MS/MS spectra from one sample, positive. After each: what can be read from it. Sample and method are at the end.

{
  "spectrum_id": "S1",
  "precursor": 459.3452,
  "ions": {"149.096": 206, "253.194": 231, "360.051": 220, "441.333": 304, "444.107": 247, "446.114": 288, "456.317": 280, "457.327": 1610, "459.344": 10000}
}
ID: Mass differences fit H2O to 441.333. Ranked ion formulas (unconfirmed): C24H47N2O6+ (48% of fragment height). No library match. tR 6.0 min.

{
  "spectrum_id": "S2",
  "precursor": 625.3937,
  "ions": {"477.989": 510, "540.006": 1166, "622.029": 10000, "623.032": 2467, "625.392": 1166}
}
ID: Ion formula C32H58NaO10+; adduct and structure open. This ion alone may not settle the call. Some main peaks are unassigned, so the spectrum may be mixed. tR 6.6 min.

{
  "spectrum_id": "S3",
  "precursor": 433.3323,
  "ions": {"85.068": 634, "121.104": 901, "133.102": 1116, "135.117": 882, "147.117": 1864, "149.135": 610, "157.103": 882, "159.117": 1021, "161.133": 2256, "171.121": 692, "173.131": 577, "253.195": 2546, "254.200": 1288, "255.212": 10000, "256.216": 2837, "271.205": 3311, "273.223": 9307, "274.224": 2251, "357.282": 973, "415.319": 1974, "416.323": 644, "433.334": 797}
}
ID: C27H45O4+; most likely C27H46O5 as [M+H-H2O]+. No structure assigned. Likely class: Steroids and steroid derivatives. A better scan would help confirm this. (p = 0.78). tR 6.6 min.
Fragment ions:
133.102: C10H13+
135.117: C10H15+
147.117: C11H15+
159.117: C12H15+
161.133: C12H17+
255.212: C19H27+
273.223: C19H29O+
357.282: C24H37O2+ loss of C3H8O2
433.334: C27H45O4+ precursor

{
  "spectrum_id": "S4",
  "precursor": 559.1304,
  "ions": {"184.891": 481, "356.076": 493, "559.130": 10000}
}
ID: Likely siloxane background ion. A better scan would help confirm this. (p = 0.93). tR 8.2 min.

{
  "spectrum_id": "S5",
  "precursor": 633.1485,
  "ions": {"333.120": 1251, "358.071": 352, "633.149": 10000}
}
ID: Likely siloxane background ion. A better scan would help confirm this. (p = 0.93). tR 8.8 min.

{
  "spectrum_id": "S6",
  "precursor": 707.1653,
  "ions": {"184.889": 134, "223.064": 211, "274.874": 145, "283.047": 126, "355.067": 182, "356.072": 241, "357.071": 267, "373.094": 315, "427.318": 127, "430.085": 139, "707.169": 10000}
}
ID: Likely siloxane background ion. A better scan would help confirm this. (p = 0.90). tR 9.3 min.

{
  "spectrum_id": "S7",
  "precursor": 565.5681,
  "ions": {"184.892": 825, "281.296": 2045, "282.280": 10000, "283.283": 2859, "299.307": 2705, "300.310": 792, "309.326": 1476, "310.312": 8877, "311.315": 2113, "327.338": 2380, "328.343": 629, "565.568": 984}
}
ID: Likely N-[2-(hexadecanoylamino)ethyl]octadecanamide, CCCCCCCCCCCCCCCCCC(=O)NCCNC(=O)CCCCCCCCCCCCCCC or a close isomer (C36H72N2O2, [M+H]+). Likely class: Fatty Acyls. (p = 0.73). tR 9.4 min.
Fragment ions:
281.296: C18H37N2+
282.280: C18H36NO+
299.307: C18H39N2O+
310.312: C20H40NO+
327.338: C20H43N2O+
565.568: C36H73N2O2+ precursor
Chance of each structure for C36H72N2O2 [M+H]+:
N-[2-(hexadecanoylamino)ethyl]octadecanamide, CCCCCCCCCCCCCCCCCC(=O)NCCNC(=O)CCCCCCCCCCCCCCC (0.73)
not listed (0.27)

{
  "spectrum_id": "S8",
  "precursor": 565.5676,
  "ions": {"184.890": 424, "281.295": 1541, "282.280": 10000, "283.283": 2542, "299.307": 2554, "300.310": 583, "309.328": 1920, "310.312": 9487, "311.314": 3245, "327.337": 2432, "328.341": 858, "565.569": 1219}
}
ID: Likely N-[2-(hexadecanoylamino)ethyl]octadecanamide, CCCCCCCCCCCCCCCCCC(=O)NCCNC(=O)CCCCCCCCCCCCCCC or a close isomer (C36H72N2O2, [M+H]+). Likely class: Fatty Acyls. (p = 0.73). tR 9.4 min.
Fragment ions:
281.295: C18H37N2+
282.280: C18H36NO+
299.307: C18H39N2O+
309.328: C20H41N2+
310.312: C20H40NO+
327.337: C20H43N2O+
565.569: C36H73N2O2+ precursor
Chance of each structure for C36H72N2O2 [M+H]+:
N-[2-(hexadecanoylamino)ethyl]octadecanamide, CCCCCCCCCCCCCCCCCC(=O)NCCNC(=O)CCCCCCCCCCCCCCC (0.73)
not listed (0.27)

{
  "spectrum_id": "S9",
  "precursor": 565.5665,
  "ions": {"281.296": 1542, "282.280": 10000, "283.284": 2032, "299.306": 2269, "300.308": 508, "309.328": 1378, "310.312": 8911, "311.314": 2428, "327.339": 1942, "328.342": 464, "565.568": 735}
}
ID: Likely N-[2-(hexadecanoylamino)ethyl]octadecanamide, CCCCCCCCCCCCCCCCCC(=O)NCCNC(=O)CCCCCCCCCCCCCCC or a close isomer (C36H72N2O2, [M+H]+). (p = 0.73). tR 9.5 min.
Fragment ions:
281.296: C18H37N2+
282.280: C18H36NO+
299.306: C18H39N2O+
309.328: C20H41N2+
310.312: C20H40NO+
327.339: C20H43N2O+
565.568: C36H73N2O2+ precursor
Chance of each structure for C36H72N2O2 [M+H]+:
N-[2-(hexadecanoylamino)ethyl]octadecanamide, CCCCCCCCCCCCCCCCCC(=O)NCCNC(=O)CCCCCCCCCCCCCCC (0.73)
not listed (0.27)

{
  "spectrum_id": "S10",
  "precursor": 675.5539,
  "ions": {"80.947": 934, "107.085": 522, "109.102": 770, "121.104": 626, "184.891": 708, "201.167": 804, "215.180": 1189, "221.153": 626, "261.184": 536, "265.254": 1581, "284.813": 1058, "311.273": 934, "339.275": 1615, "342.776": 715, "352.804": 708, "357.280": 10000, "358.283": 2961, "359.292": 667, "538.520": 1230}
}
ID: C42H75O6+; most likely C42H74O6 as [M+H]+. No structure assigned. Likely class: Steroids and steroid derivatives. A better scan would help confirm this. (p = 0.83). tR 9.6 min.
Fragment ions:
107.085: C8H11+
109.102: C8H13+
215.180: C16H23+
221.153: C14H21O2+
265.254: C18H33O+
311.273: C23H35+
357.280: C24H37O2+
Chance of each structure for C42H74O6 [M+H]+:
CCCCCCC(O)CCCCCCCCCCC(=O)OC1CCC2(C)C(CCC3C2CC(O)C2(C)C(C(C)CCC(=O)O)CCC32)C1 (in silico) (0.07)
CCCCCCC(O)CCCCCCCCCCC(=O)OC1CCC2(C)C(C1)CC(O)C1C2CCC2(C)C(C(C)CCC(=O)O)CCC12 (in silico) (0.05)
not listed (0.88)

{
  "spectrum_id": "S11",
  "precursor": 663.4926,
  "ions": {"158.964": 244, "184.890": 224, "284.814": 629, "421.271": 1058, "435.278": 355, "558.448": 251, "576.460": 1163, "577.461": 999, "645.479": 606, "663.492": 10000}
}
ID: Tentatively Topostin D (D640), CCCCCCCCCCCCCC(CC(=O)NCC(=O)NC(CO)C(=O)O)OC(=O)CCCCCCCCCCCC(C)C or a related isomer (C36H68N2O7, [M+Na]+). Likely class: Carboxylic acids and derivatives. (p = 0.52). tR 9.8 min.
Fragment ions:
421.271: C21H38N2NaO5+
558.448: C33H61NNaO4+
576.460: C33H63NNaO5+ loss of C3H5NO2
577.461: C34H61N2O5+ loss of C2H7NaO2
663.492: C36H68N2NaO7+ precursor
Chance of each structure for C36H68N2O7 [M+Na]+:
CC(C)CCCCCCCCCCCC(=O)OC(CCCCCCCCCCC(C)C)CC(=O)NCC(=O)NC(CO)C(=O)O (0.30)
Topostin D (D640), CCCCCCCCCCCCCC(CC(=O)NCC(=O)NC(CO)C(=O)O)OC(=O)CCCCCCCCCCCC(C)C (0.11)
NAGlySer 15:0/16:0, CCCCCCCCCCCCCCC(=O)OC(CCCCCCCC)CCCCCCC(=O)NCC(=O)NC(CO)C(=O)O (0.04)
CC(C)CCCCCCCCCCCC(CC(=O)NCC(=O)NC(CO)C(=O)O)OC(=O)CCCCCCCCCCC(C)C (in silico) (0.03)
not listed (0.52)

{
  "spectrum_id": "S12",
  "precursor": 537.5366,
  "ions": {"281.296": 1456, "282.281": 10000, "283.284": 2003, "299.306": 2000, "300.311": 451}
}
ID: Tentatively N-[2-(hexadecanoylamino)ethyl]hexadecanamide, CCCCCCCCCCCCCCCC(=O)NCCNC(=O)CCCCCCCCCCCCCCC or a related isomer (C34H68N2O2, [M+H]+). Likely class: Fatty Acyls. (p = 0.68). tR 11.3 min.
Fragment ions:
281.296: C18H37N2+
282.281: C18H36NO+
299.306: C18H39N2O+
Chance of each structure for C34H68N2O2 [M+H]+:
N-[2-(hexadecanoylamino)ethyl]hexadecanamide, CCCCCCCCCCCCCCCC(=O)NCCNC(=O)CCCCCCCCCCCCCCC (0.68)
not listed (0.32)

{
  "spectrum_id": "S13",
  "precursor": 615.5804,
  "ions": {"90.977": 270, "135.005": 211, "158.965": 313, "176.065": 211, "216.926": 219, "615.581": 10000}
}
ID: Likely inorganic or metal-containing ion. (p = 0.65). tR 11.5 min.

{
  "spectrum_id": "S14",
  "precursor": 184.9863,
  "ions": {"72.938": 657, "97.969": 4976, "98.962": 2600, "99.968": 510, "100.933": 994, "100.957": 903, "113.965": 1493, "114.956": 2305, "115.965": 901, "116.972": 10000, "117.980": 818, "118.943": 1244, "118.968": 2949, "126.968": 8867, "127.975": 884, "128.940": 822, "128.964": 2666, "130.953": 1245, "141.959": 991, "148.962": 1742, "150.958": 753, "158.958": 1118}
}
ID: Likely inorganic or metal-containing ion. (p = 0.80). tR 12.2 min.

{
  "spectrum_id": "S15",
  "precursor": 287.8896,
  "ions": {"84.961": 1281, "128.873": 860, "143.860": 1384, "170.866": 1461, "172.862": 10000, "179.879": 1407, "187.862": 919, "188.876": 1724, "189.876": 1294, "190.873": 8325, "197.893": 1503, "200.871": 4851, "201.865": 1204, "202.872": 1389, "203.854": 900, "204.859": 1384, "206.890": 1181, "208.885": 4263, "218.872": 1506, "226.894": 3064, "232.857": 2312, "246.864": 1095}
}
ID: Likely inorganic or metal-containing ion. (p = 0.80). tR 12.4 min.

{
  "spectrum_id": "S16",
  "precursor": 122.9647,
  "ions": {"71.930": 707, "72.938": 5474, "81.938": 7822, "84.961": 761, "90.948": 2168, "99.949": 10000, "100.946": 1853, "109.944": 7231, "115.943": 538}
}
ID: Likely inorganic or metal-containing ion. (p = 0.80). tR 12.4 min.

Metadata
Organism or sample type: Homo sapiens
Mass spectrometer: maXis
Preparation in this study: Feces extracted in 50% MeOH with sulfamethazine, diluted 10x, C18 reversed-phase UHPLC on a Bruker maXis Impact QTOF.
Run details: treatment: no buffer; method: C18 RP-UHPLC, Bruker maXis Impact; material: feces; extract: 50% methanol; clinical group: HIV infection with opioid and methamphetamine addiction
Dataset: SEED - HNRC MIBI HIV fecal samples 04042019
Tags: CMI, SEED, HIV, fecal, Human
